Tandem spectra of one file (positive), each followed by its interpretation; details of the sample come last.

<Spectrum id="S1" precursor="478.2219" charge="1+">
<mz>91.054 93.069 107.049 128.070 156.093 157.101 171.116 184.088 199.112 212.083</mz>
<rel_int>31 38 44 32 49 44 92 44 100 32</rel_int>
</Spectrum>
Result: Tentative composition C28H32NO6+. This scan alone may not settle the call. Confidence 0.71. Retention time: 359 s.
Peaks:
  91.054 C7H7+
  93.069 C7H9+
  107.049 C7H7O+
  128.070 C6H10NO2+
  156.093 C12H12+•
  157.101 C12H13+
  171.116 C13H15+
  184.088 C13H12O+•
  199.112 C14H15O+
  212.083 C14H12O2+•

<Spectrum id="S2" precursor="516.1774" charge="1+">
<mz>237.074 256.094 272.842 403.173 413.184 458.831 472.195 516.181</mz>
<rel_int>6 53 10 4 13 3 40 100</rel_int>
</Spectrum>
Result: Tentative composition C28H31KNO6+. This ion alone may not settle the call. Confidence 0.69. Retention time: 360 s.
Peaks:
  237.074 C12H13O5+
  256.094 C10H19KNO4+
  413.184 C23H27NO6+•
  516.181 precursor

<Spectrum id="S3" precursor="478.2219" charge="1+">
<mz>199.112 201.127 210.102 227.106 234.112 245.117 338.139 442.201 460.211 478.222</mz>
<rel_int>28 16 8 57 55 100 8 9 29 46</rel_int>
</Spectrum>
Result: Likely formula C28H31NO6 ([M+H]+, ion C28H32NO6+). Confidence 0.80. Retention time: 358 s.
Peaks:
  199.112 C14H15O+
  201.127 C14H17O+
  227.106 C15H15O2+
  234.112 C13H16NO3+
  245.117 C15H17O3+
  338.139 C20H20NO4+
  442.201 C28H28NO4+ (loss of 2 H2O)
  460.211 C28H30NO5+ (loss of H2O)
  478.222 precursor

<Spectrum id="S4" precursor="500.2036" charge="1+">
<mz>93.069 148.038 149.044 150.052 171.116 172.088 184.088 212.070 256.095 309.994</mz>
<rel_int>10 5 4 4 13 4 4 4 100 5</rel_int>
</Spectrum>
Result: Tentative composition C28H31NNaO6+. This ion alone may not settle the call. Confidence 0.71. Retention time: 359 s.
Peaks:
  93.069 C7H9+
  149.044 C5H9O5+
  150.052 C6H9NNaO2+
  171.116 C13H15+
  256.095 C13H15NNaO3+

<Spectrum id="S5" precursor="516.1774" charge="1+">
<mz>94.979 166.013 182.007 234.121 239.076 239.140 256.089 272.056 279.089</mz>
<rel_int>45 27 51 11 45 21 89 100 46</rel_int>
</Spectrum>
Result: Likely formula C28H31NO6 ([M+K]+, ion C28H31KNO6+). This ion alone may not settle the call. Confidence 0.72. Retention time: 360 s.
Peaks:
  166.013 C7H4NO4+
  182.007 C7H4NO5+
  256.089 C19H12O+•
  272.056 C14H10NO5+
  279.089 C17H13NO3+•

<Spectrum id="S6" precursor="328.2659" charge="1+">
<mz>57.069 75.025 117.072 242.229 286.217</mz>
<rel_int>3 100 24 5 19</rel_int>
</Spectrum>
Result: Candidate ion formulas, none certain: C19H38NOS+ 0.16. Retention time: 360 s.

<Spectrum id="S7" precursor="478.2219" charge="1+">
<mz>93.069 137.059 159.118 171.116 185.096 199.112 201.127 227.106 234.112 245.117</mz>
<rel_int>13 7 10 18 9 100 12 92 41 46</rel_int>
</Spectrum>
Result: Tentative composition C28H32NO6+. Confidence 0.72. Retention time: 358 s.
Peaks:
  93.069 C7H9+
  137.059 C8H9O2+
  159.118 C12H15+
  171.116 C13H15+
  185.096 C13H13O+
  199.112 C14H15O+
  201.127 C14H17O+
  227.106 C15H15O2+
  234.112 C13H16NO3+
  245.117 C15H17O3+

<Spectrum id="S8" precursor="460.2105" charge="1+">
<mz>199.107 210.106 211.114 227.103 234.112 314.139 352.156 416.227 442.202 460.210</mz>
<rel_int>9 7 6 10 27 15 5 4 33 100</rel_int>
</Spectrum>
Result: Tentative composition C28H30NO5+. This ion alone may not settle the call. Confidence 0.69. Retention time: 359 s.
Peaks:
  234.112 C13H16NO3+
  314.139 C18H20NO4+
  442.202 C28H28NO4+ (loss of H2O)
  460.210 precursor

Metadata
Species: Penicillium atrosanguineum
Instrument: 6545 Q-TOF LC/MS
Preparation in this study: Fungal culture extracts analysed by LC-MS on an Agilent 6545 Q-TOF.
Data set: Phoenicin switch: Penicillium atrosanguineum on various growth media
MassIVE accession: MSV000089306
